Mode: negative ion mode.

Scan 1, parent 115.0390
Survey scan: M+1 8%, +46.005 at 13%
71.049:999[C4H7O- (CO2 lost)] 115.039:446[precursor] 97.028:274[C5H5O2- (H2O lost)] 71.013:142[C3H3O2- (C2H4O lost)] 59.012:90[C2H3O2- (C3H4O lost)]
Call: C5H7O3-; most likely C5H8O3 as [M-H]-. No structure assigned. (p = 0.85). tR 7.1 min. CE 35.
Ranked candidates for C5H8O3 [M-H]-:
18% 5-oxopentanoate, O=CCCCC(=O)O
7% Levulinic acid, CC(=O)CCC(=O)O
6% 4-hydroxypent-2-enoic acid, CC(O)C=CC(=O)O
4% 2-Methylacetoacetic acid, CC(=O)C(C)C(=O)O
3% 5-hydroxypent-4-enoic acid, O=C(O)CCC=CO (in silico)
62% none of these

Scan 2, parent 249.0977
231.088:999[C10H15O6- (H2O lost)] 143.071:740[C7H11O3-] 166.055:547 60.992:536[CHO3-] 87.008:385[C3H3O3-] 91.079:265 213.077:260[C10H13O5- (2 H2O lost)] 137.024:247[C7H5O3-] 125.059:230[C7H9O2-] 93.034:220[C6H5O-] 151.086:214 94.933:163
Call: Best ion formula, uncertain: C10H17O7-. This ion alone may not settle the call. (p = 0.87) The spectrum may be mixed. tR 7.1 min. CE 35.

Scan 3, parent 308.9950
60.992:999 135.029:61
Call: Tentative formulas, best first: C9H9O10S- (score 0.12, explains 78%). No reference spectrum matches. tR 7.2 min. CE 35.

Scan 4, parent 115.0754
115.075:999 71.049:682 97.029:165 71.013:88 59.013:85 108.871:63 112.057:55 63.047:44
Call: Tentative formulas, best first: C6H11O2- (score 0.66, explains 65%). The first would be C6H12O2 as [M-H]-. If C6H11O2-: assigned ions: 71.049 C4H7O-, 71.013 C3H3O2-, 63.047 C2H7O2-, 59.013 C2H3O2-. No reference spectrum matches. The spectrum may be mixed. tR 7.2 min. CE 35.

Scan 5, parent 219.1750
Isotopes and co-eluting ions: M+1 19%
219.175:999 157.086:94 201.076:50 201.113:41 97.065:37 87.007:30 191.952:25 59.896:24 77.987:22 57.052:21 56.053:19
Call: By mass alone: 56.053 C3H6N-. No confident formula. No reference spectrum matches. tR 7.3 min. CE 35.

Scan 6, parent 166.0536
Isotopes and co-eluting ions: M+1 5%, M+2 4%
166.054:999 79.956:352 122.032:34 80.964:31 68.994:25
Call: Tentative formulas, best first: C5H12NO3S- (score 0.61, explains 64%). The first would be C5H13NO3S as [M-H]-. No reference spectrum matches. tR 7.3 min. CE 35.

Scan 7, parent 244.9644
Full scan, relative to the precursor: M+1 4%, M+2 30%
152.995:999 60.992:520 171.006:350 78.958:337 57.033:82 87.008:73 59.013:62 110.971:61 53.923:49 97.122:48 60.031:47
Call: No confident formula. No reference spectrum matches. tR 7.5 min. CE 35.

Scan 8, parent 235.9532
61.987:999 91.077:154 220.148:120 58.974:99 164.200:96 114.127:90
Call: Tentative formulas, best first: C7H4Cl2NO4- (score 0.11, explains 38%). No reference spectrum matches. tR 7.6 min. CE 35.

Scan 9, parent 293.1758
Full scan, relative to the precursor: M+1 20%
221.155:999[C14H21O2- (C3H4O2 lost)] 236.105:619 220.147:295 192.115:105 219.938:75 143.070:74 193.159:68[C13H21O-] 118.898:65 57.047:59
Call: [M-H]- of C17H26O4; a weak lead is CC(C)(C)C1=CC(O)(CCC(=O)O)C=C(C(C)(C)C)C1=O or something close to it. (p = 0.51). tR 7.7 min. CE 35.
Ranked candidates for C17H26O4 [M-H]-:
34% CC(C)(C)C1=CC(O)(CCC(=O)O)C=C(C(C)(C)C)C1=O
10% 2-(3,5-ditert-butyl-4-hydroxyphenoxy)propanoic acid, CC(Oc1cc(C(C)(C)C)c(O)c(C(C)(C)C)c1)C(=O)O
56% none of these

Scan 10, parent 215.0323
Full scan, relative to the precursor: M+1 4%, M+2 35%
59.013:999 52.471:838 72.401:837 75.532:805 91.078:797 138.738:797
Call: Best ion formula, uncertain: C5H12O7P-. This ion alone may not settle the call. Some main peaks are unassigned, so the spectrum may be mixed. tR 7.8 min. CE 35.

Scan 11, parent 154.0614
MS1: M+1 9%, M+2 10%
154.061:999[precursor] 93.045:494[C5H5N2- (CH3NO2 lost)] 137.035:490[C6H5N2O2- (NH3 lost)] 110.071:146[C5H8N3- (CO2 lost)] 91.077:78 81.045:77[C4H5N2- (C2H3NO2 lost)] 111.044:54 111.952:54 73.907:52 121.012:50
Call: [M-H]- of C6H9N3O2, probably histidine, NC(Cc1c[nH]cn1)C(=O)O. Class: Carboxylic acids and derivatives. (p = 0.75). tR 7.8 min. CE 35.
Ranked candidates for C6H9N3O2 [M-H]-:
75% histidine, NC(Cc1c[nH]cn1)C(=O)O
10% NC(Cc1cn2n1C2)C(=O)O
15% none of these

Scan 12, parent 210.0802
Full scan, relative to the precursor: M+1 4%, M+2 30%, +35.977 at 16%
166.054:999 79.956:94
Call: Tentative formulas, best first: C7H16NO4S- (score 0.66, explains 75%). The first would be C7H17NO4S as [M-H]-. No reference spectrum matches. tR 7.8 min. CE 35.

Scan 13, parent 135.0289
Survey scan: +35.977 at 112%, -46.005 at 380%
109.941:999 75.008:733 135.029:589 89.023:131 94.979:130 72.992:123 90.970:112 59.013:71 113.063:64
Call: Precursor loses CH2O2 to 89.023, C2H4O2 to 75.008. By mass alone: 89.023 C3H5O3-, 75.008 C2H3O3-, 72.992 C2HO3-, 59.013 C2H3O2-. No confident formula. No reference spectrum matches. tR 7.9 min. CE 35.

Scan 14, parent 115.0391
71.049:999[C4H7O- (CO2 lost)] 71.013:674[C3H3O2- (C2H4O lost)] 115.039:566[precursor] 97.028:301[C5H5O2- (H2O lost)] 59.013:175[C2H3O2- (C3H4O lost)] 73.028:85[C3H5O2- (C2H2O lost)] 58.005:70
Call: Best ion formula, uncertain: C5H7O3-. This ion alone may not settle the call. (p = 0.60) The spectrum may be mixed. tR 8.1 min. CE 35.

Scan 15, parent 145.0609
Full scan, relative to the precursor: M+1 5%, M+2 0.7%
127.050:999[C5H7N2O2- (H2O lost)] 145.061:810[precursor] 128.034:437[C5H6NO3- (NH3 lost)] 109.040:242[C5H5N2O- (2 H2O lost)] 84.044:229[C4H6NO- (CH3NO2 lost)] 125.035:199 101.071:104[C4H9N2O- (CO2 lost)] 107.024:77 101.060:74 83.049:73 98.024:62[C4H4NO2- (CH5NO lost)] 74.024:60[C2H4NO2- (C3H5NO lost)] 82.029:56[C4H4NO- (CH5NO2 lost)] 72.008:52[C2H2NO2- (C3H7NO lost)] 56.994:38 99.055:34 97.040:33 86.024:31
Call: [M-H]- of C5H10N2O3; best candidate, uncertain: Glutamine, NC(=O)CCC(N)C(=O)O. Class: Carboxylic acids and derivatives. (p = 0.55). tR 8.1 min. CE 35.
Ranked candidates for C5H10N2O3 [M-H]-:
55% Glutamine, NC(=O)CCC(N)C(=O)O
45% none of these

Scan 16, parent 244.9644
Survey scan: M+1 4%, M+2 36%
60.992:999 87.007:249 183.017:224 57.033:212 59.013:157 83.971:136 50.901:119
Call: Tentative formulas, best first: C4H7O8P2- (score 0.23, explains 80%). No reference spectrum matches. tR 8.3 min. CE 35.

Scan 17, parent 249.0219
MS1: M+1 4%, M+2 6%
124.006:999[C2H6NO3S-] 231.088:52 79.956:31
Call: Best ion formula, uncertain: C4H13N2O6S2-. (p = 0.77). tR 8.4 min. CE 35.

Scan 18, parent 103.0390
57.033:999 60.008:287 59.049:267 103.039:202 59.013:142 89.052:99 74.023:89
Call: Precursor loses CO2 to 59.049, CH2O2 to 57.033. Tentative formulas, best first: C4H7O3- (score 0.72, explains 62%). If C4H7O3-: fragment formulas: 59.049 C3H7O-, 59.013 C2H3O2-, 57.033 C3H5O-. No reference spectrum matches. tR 8.4 min. CE 35.

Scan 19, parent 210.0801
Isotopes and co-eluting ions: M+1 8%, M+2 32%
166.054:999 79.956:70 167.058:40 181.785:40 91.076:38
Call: Tentative formulas, best first: C7H16NO4S- (score 0.54, explains 79%). The first would be C7H17NO4S as [M-H]-. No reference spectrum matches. tR 8.7 min. CE 35.

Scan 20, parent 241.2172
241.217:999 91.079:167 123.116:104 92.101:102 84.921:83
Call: Best ion formula, uncertain: C15H29O2-. tR 8.8 min. CE 35.

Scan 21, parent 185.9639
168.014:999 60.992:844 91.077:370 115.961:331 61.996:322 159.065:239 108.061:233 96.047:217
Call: No confident formula. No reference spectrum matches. tR 9.0 min. CE 35.

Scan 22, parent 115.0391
71.049:999[C4H7O- (CO2 lost)] 115.039:618[precursor] 97.029:209[C5H5O2- (H2O lost)] 71.013:134[C3H3O2- (C2H4O lost)]
Call: C5H7O3-; most likely C5H8O3 as [M-H]-. No structure assigned. (p = 0.84) The spectrum may be mixed. tR 9.0 min. CE 35.
Ranked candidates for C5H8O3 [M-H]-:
18% 5-oxopentanoate, O=CCCCC(=O)O
7% Levulinic acid, CC(=O)CCC(=O)O
6% 4-hydroxypent-2-enoic acid, CC(O)C=CC(=O)O
4% 2-Methylacetoacetic acid, CC(=O)C(C)C(=O)O
3% 5-hydroxypent-4-enoic acid, O=C(O)CCC=CO (in silico)
62% none of these

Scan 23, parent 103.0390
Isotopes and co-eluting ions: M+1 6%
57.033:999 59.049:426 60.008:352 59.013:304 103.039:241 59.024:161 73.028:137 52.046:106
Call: Precursor loses CH2O to 73.028, CO2 to 59.049, CH2O2 to 57.033. By mass alone: 73.028 C3H5O2-, 59.049 C3H7O-, 59.013 C2H3O2-, 57.033 C3H5O-. No confident formula. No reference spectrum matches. tR 9.2 min. CE 35.

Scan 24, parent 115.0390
71.049:999[C4H7O- (CO2 lost)] 115.039:496[precursor] 97.028:293[C5H5O2- (H2O lost)] 59.013:166[C2H3O2- (C3H4O lost)] 71.013:87[C3H3O2- (C2H4O lost)]
Call: C5H7O3-; most likely C5H8O3 as [M-H]-. No structure assigned. (p = 0.86) The spectrum may be mixed. tR 9.4 min. CE 35.
Ranked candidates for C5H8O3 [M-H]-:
18% 5-oxopentanoate, O=CCCCC(=O)O
7% Levulinic acid, CC(=O)CCC(=O)O
6% 4-hydroxypent-2-enoic acid, CC(O)C=CC(=O)O
4% 2-Methylacetoacetic acid, CC(=O)C(C)C(=O)O
3% 5-hydroxypent-4-enoic acid, O=C(O)CCC=CO (in silico)
62% none of these

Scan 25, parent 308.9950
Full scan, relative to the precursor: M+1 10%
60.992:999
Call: Tentative formulas, best first: C9H11O8P2- (score 0.25, explains 76%). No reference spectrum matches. tR 9.6 min. CE 35.

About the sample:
Organism: Mus musculus
Instrument: Thermo Q Exactive Orbitrap
Study design: Primary NK cells from human blood and mouse spleen were profiled by metabolomics either freshly isolated or after 3 days of IL-2/IL-15 culture. The design compares naive and cytokine-activated NK cells.
This injection: material: primary NK cells from spleen; treatment: IL-2 and IL-15 stimulation
Project: Primary human and mouse NK cell metabolomics
